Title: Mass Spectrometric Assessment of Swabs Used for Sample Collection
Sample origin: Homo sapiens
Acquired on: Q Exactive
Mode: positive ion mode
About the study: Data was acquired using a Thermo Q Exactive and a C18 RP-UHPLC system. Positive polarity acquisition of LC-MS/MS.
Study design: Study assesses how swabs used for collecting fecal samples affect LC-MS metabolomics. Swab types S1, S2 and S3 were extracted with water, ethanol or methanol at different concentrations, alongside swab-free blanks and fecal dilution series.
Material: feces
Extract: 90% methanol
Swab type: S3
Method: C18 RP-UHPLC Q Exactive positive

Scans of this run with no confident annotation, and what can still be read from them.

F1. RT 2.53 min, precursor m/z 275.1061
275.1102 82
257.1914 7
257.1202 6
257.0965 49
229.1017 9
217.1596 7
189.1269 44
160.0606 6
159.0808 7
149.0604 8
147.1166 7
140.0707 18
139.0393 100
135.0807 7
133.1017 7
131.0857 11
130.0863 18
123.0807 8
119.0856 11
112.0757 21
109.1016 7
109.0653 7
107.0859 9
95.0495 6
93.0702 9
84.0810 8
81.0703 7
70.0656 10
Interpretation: Losses from the precursor: H2O to 257.0965. By mass alone: 147.1166 C11H15+, 140.0707 C7H10NO2+, 139.0393 C7H7O3+, 135.0807 C9H11O+, 131.0857 C10H11+, 130.0863 C6H12NO2+, 123.0807 C8H11O+, 119.0856 C9H11+, 112.0757 C6H10NO+, 109.1016 C8H13+, 109.0653 C7H9O+, 107.0859 C8H11+, 95.0495 C6H7O+, 93.0702 C7H9+, 84.0810 C5H10N+, 81.0703 C6H9+, 70.0656 C4H8N+. Formula: undetermined. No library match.

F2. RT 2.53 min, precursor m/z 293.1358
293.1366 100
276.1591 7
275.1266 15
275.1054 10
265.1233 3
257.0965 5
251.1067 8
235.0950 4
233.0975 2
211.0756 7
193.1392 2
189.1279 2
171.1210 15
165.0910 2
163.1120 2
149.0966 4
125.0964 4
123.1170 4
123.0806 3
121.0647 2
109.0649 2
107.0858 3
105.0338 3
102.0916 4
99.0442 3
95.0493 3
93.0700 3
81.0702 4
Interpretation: Ion formula probably C14H22NaO5+. A better scan would help confirm this.

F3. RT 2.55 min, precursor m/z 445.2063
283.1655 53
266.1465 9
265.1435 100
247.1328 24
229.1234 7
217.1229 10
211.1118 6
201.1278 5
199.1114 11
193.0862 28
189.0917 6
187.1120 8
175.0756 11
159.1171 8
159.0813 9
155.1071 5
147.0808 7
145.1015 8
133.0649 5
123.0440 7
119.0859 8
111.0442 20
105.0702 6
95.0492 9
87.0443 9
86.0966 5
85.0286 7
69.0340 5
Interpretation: [M+H]+ of C21H32O10; a weak lead is dihydrophaseic acid 4-O-glucoside, CC(C=CC1(O)C2(C)COC1(C)CC(OC1OC(CO)C(O)C(O)C1O)C2)=CC(=O)O or something close to it. Likely class: Prenol lipids.
Annotated peaks: 265.1435: C15H21O4+; 247.1328: C15H19O3+; 229.1234: C15H17O2+; 217.1229: C14H17O2+; 211.1118: C15H15O+; 201.1278: C14H17O+; 199.1114: C14H15O+; 193.0862: C11H13O3+; 189.0917: C12H13O2+; 187.1120: C13H15O+; 175.0756: C11H11O2+; 159.1171: C12H15+; 159.0813: C11H11O+; 155.1071: C9H15O2+; 147.0808: C10H11O+; 145.1015: C11H13+; 133.0649: C9H9O+; 123.0440: C7H7O2+; 119.0859: C9H11+; 111.0442: C6H7O2+; 105.0702: C8H9+; 95.0492: C6H7O+; 87.0443: C4H7O2+; 85.0286: C4H5O2+; 69.0340: C4H5O+
Possible structures for C21H32O10 [M+H]+ (probability): dihydrophaseic acid 4-O-glucoside, CC(C=CC1(O)C2(C)COC1(C)CC(OC1OC(CO)C(O)C(O)C1O)C2)=CC(=O)O, p=0.67; CC1C2(OC3OC(CO)C(O)C(O)C3O)CC34CC(=O)OC3(CC(O)C4C)C1(C)CO2, p=0.09; other, p=0.24

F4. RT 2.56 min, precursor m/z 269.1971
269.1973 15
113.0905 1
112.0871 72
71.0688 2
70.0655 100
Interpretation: Ion formula probably C13H25N4O2+.
Annotated peaks: 269.1973: C13H25N4O2+ (precursor); 112.0871: C5H10N3+; 70.0655: C4H8N+

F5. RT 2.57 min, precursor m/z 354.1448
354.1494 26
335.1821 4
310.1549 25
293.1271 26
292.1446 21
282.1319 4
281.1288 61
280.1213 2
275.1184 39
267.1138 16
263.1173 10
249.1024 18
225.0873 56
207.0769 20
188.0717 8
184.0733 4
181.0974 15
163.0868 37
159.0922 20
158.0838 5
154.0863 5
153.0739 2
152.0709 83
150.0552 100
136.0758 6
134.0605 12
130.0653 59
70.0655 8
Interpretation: Likely formula C19H19N3O4 ([M+H]+, ion C19H20N3O4+).
Annotated peaks: 354.1494: C19H20N3O4+ (precursor); 310.1549: C18H20N3O2+ (loss of CO2); 292.1446: C18H18N3O+ (loss of CH2O3); 281.1288: C17H17N2O2+ (loss of C2H3NO2); 275.1184: C18H15N2O+ (loss of CH5NO3); 267.1138: C16H15N2O2+ (loss of C3H5NO2); 263.1173: C17H15N2O+ (loss of C2H5NO3); 249.1024: C16H13N2O+; 225.0873: C10H13N2O4+; 207.0769: C10H11N2O3+; 188.0717: C11H10NO2+; 181.0974: C9H13N2O2+; 163.0868: C9H11N2O+; 159.0922: C10H11N2+; 154.0863: C8H12NO2+; 152.0709: C8H10NO2+; 150.0552: C8H8NO2+; 136.0758: C8H10NO+; 134.0605: C8H8NO+; 130.0653: C9H8N+; 70.0655: C4H8N+
Possible structures for C19H19N3O4 [M+H]+ (probability): Cc1ncc(CO)c(C2NC(C(=O)O)Cc3c2[nH]c2ccccc32)c1O, p=0.46; Cc1ncc(CO)c(C=NC(Cc2c[nH]c3ccccc23)C(=O)O)c1O, p=0.09; O=C(O)C1=CC(=CC=NC(Cc2c[nH]c3ccccc23)C(=O)O)CCN1, p=0.03; other, p=0.42

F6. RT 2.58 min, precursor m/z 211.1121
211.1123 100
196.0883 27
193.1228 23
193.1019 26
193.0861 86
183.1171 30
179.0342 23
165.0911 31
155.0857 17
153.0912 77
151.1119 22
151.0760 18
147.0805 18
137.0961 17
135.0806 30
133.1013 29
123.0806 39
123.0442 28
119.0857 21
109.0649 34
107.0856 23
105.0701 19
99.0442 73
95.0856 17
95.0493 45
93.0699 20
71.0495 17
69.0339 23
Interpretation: Losses from the precursor: H2O to 193.1019, CO to 183.1171. By mass alone: 155.0857 C12H11+, 119.0857 C9H11+, 105.0701 C8H9+, 93.0699 C7H9+. Formula: undetermined. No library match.

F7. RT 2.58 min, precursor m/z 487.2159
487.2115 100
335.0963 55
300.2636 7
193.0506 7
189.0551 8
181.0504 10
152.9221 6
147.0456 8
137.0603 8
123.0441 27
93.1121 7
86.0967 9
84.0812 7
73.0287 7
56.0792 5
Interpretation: By mass alone: 137.0603 C8H9O2+, 123.0441 C7H7O2+, 86.0967 C5H12N+, 84.0812 C5H10N+, 73.0287 C3H5O2+. Formula: undetermined. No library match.

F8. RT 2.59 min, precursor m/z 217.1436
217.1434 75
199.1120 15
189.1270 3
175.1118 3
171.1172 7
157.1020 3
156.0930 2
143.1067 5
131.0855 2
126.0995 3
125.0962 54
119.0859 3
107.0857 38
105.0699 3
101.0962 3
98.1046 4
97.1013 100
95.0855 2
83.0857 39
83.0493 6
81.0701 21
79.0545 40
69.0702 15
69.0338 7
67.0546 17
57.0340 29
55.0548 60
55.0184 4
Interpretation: Tentatively the lipid MG 8:0;O (C11H22O5, [M+H-H2O]+).
Annotated peaks: 217.1434: C11H21O4+ (precursor); 143.1067: C8H15O2+ (loss of C3H6O2); 107.0857: C8H11+; 97.1013: C7H13+; 83.0857: C6H11+; 83.0493: C5H7O+; 81.0701: C6H9+; 79.0545: C6H7+; 69.0702: C5H9+; 69.0338: C4H5O+; 67.0546: C5H7+; 57.0340: C3H5O+; 55.0548: C4H7+; 55.0184: C3H3O+

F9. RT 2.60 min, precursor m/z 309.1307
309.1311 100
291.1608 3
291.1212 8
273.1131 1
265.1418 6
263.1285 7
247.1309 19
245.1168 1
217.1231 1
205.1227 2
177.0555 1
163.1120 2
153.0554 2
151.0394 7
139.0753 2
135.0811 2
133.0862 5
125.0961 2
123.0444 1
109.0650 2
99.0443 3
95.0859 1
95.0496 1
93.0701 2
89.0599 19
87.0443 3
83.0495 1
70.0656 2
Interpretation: Losses from the precursor: H2O to 291.1212, CO2 to 265.1418. By mass alone: 163.1120 C11H15O+, 153.0554 C8H9O3+, 135.0811 C9H11O+, 123.0444 C7H7O2+, 109.0650 C7H9O+, 99.0443 C5H7O2+, 95.0859 C7H11+, 95.0496 C6H7O+, 93.0701 C7H9+, 89.0599 C4H9O2+, 87.0443 C4H7O2+, 83.0495 C5H7O+, 70.0656 C4H8N+. Formula: undetermined. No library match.

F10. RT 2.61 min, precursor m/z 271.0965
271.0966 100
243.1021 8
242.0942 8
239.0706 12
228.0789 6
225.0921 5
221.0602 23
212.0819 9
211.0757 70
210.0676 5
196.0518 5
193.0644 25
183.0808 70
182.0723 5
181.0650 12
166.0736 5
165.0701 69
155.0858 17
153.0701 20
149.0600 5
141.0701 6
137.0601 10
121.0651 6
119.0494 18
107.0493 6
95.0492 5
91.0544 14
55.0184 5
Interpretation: [M+H]+ of C16H14O4; a weak lead is COc1cc(C=Cc2ccc(O)c(C=O)c2)ccc1O or something close to it. Likely class: Stilbenes.
Annotated peaks: 271.0966: C16H15O4+ (precursor); 243.1021: C15H15O3+ (loss of CO); 242.0942: C15H14O3+•; 239.0706: C15H11O3+ (loss of CH4O); 225.0921: C15H13O2+ (loss of CH2O2); 221.0602: C15H9O2+ (loss of CH6O2); 211.0757: C14H11O2+ (loss of C2H4O2); 193.0644: C14H9O+ (loss of C2H6O3); 183.0808: C13H11O+ (loss of C3H4O3); 181.0650: C13H9O+ (loss of C3H6O3); 165.0701: C13H9+; 155.0858: C12H11+; 153.0701: C12H9+; 149.0600: C9H9O2+; 141.0701: C11H9+; 137.0601: C8H9O2+; 121.0651: C8H9O+; 119.0494: C8H7O+; 107.0493: C7H7O+; 95.0492: C6H7O+; 91.0544: C7H7+; 55.0184: C3H3O+
Possible structures for C16H14O4 [M+H]+ (probability): COc1cc(C=Cc2ccc(O)c(C=O)c2)ccc1O, p=0.12; COc1cc(C=Cc2ccc(O)cc2)cc(C=O)c1O (in silico), p=0.05; other, p=0.83

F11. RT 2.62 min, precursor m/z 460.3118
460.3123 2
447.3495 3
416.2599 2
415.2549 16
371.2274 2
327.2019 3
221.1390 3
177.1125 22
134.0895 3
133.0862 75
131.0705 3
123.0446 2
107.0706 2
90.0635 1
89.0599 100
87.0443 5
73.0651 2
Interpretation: [M+NH4]+ of C20H42O10; best candidate, uncertain: PEG-10EO, CCOCCOCCOCCOCCOCCOCCOCCOCCOCCO. Likely class: Organooxygen compounds.
Annotated peaks: 460.3123: C20H46NO10+ (precursor); 415.2549: C18H39O10+ (loss of C2H7N); 177.1125: C8H17O4+; 89.0599: C4H9O2+; 87.0443: C4H7O2+
Possible structures for C20H42O10 [M+NH4]+ (probability): PEG-10EO, CCOCCOCCOCCOCCOCCOCCOCCOCCOCCO, p=0.55; other, p=0.45

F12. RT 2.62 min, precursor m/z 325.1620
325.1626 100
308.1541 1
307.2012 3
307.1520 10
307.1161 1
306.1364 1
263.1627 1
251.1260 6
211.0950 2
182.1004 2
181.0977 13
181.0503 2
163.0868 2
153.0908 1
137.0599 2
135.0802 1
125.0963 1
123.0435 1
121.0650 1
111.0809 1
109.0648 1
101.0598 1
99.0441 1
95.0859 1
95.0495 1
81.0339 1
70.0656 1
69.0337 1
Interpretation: Likely formula C15H26O6 ([M+Na]+, ion C15H26NaO6+). A better scan would help confirm this.
Annotated peaks: 325.1626: C15H26NaO6+ (precursor); 307.1520: C15H24NaO5+ (loss of H2O); 263.1627: C14H24NaO3+ (loss of CH2O3); 251.1260: C12H20NaO4+ (loss of C3H6O2); 211.0950: C9H16NaO4+; 153.0908: C9H13O2+; 137.0599: C8H9O2+; 135.0802: C9H11O+; 123.0435: C7H7O2+; 121.0650: C8H9O+; 111.0809: C7H11O+; 109.0648: C7H9O+; 101.0598: C5H9O2+; 99.0441: C5H7O2+; 95.0859: C7H11+; 95.0495: C6H7O+; 81.0339: C5H5O+; 69.0337: C4H5O+

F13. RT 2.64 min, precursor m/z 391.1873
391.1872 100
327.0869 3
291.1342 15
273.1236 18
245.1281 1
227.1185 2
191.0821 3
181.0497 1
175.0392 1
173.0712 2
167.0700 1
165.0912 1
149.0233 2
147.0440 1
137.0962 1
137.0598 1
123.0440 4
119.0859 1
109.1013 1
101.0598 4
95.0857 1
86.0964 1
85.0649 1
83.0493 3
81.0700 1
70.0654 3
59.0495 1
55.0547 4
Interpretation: By mass alone: 123.0440 C7H7O2+, 109.1013 C8H13+, 101.0598 C5H9O2+, 95.0857 C7H11+, 86.0964 C5H12N+, 83.0493 C5H7O+, 70.0654 C4H8N+, 55.0547 C4H7+. Formula candidates: C20H27N2O6+, score 0.08. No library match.

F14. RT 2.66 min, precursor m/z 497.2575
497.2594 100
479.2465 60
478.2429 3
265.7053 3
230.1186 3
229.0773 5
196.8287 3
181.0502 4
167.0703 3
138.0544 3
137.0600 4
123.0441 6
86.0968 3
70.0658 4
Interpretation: Likely formula C20H42O12 ([M+Na]+, ion C20H42NaO12+). Another ion of the same compound would help confirm this.
Annotated peaks: 497.2594: C20H42NaO12+ (precursor); 479.2465: C20H40NaO11+ (loss of H2O); 181.0502: C9H9O4+; 167.0703: C9H11O3+; 137.0600: C8H9O2+; 123.0441: C7H7O2+

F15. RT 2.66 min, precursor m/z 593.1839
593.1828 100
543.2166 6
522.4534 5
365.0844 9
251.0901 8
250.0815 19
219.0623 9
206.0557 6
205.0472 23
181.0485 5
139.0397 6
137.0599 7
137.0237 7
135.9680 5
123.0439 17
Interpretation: Ion formula probably C26H34NaO14+.
Annotated peaks: 593.1828: C26H34NaO14+ (precursor); 365.0844: C15H18NaO9+; 251.0901: C11H16NaO5+; 250.0815: C11H15NaO5+•; 219.0623: C10H12NaO4+; 206.0557: C9H11NaO4+•; 205.0472: C9H10NaO4+; 139.0397: C7H7O3+; 137.0599: C8H9O2+; 137.0237: C7H5O3+; 123.0439: C7H7O2+

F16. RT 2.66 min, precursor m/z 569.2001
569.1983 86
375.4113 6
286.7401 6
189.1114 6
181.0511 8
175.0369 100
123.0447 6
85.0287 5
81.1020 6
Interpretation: Likely formula C28H34O11 ([M+Na]+, ion C28H34NaO11+). A better scan would help confirm this.
Annotated peaks: 569.1983: C28H34NaO11+ (precursor); 189.1114: C9H17O4+; 175.0369: C8H8NaO3+; 123.0447: C7H7O2+; 85.0287: C4H5O2+

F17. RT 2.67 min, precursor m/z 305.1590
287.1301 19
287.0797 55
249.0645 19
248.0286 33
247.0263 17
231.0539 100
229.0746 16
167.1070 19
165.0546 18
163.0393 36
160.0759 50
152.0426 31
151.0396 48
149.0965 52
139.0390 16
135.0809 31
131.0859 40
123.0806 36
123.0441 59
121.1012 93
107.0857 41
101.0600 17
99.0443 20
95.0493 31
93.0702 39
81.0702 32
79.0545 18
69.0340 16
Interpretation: Ion formula probably C14H25O7+. Another ion of the same compound would help confirm this.
Annotated peaks: 167.1070: C10H15O2+; 165.0546: C9H9O3+; 163.0393: C9H7O3+; 151.0396: C8H7O3+; 149.0965: C10H13O+; 139.0390: C7H7O3+; 135.0809: C9H11O+; 131.0859: C10H11+; 123.0806: C8H11O+; 123.0441: C7H7O2+; 107.0857: C8H11+; 101.0600: C5H9O2+; 99.0443: C5H7O2+; 95.0493: C6H7O+; 93.0702: C7H9+; 81.0702: C6H9+; 79.0545: C6H7+; 69.0340: C4H5O+

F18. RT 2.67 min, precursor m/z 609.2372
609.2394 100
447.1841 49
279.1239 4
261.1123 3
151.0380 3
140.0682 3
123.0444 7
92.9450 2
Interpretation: Ion formula probably C24H42NaO16+. A better scan would help confirm this.
Annotated peaks: 609.2394: C24H42NaO16+ (precursor); 447.1841: C18H32NaO11+; 279.1239: C15H19O5+; 261.1123: C15H17O4+; 123.0444: C7H7O2+

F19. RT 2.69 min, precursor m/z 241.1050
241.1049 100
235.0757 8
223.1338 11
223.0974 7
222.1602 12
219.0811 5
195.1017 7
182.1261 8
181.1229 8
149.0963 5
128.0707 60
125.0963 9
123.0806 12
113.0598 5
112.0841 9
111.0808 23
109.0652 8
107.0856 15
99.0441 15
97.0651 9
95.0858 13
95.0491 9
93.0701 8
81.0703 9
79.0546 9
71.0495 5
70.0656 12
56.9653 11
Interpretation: By mass alone: 113.0598 C6H9O2+, 111.0808 C7H11O+, 99.0441 C5H7O2+, 97.0651 C6H9O+, 95.0858 C7H11+, 95.0491 C6H7O+, 81.0703 C6H9+, 79.0546 C6H7+, 71.0495 C4H7O+, 70.0656 C4H8N+. Formula: undetermined. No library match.
